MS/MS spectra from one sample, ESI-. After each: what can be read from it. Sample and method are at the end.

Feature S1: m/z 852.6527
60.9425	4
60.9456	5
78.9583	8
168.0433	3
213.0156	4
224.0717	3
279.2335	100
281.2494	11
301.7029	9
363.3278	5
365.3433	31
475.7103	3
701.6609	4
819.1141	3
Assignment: Probably PE 44:3, C49H92NO8P, as [M-H]-. This scan alone may not settle the call. Estimated probability 0.72. The spectrum may be mixed. RT = 728 s

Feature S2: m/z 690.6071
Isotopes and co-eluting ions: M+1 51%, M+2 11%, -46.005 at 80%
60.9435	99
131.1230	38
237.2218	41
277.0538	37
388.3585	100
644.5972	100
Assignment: Composition C43H80NO5-; not identified further. This ion alone may not settle the call. RT = 730 s

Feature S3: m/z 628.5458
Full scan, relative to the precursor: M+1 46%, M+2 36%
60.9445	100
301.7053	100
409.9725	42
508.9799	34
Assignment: Likely inorganic or metal-containing ion. Estimated probability 0.65. RT = 733 s

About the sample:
Species: Danio rerio
Mass spectrometer: Thermo Q Exactive HF-X Orbitrap
Study design: Lipidomics of skeletal muscle from zebrafish lacking Tango2, a gene mutated in human episodic rhabdomyolysis, compared with wild-type siblings. The study asks how Tango2 deficiency alters glycerolipid composition at the basal state.
Preparation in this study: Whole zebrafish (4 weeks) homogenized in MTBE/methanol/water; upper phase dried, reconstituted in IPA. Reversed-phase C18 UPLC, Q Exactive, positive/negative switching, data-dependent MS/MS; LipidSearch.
Method: reversed phase C18, positive/negative switching, lipidomics
Genotype: wild type
Time: 4 weeks
Material: muscle
Dataset: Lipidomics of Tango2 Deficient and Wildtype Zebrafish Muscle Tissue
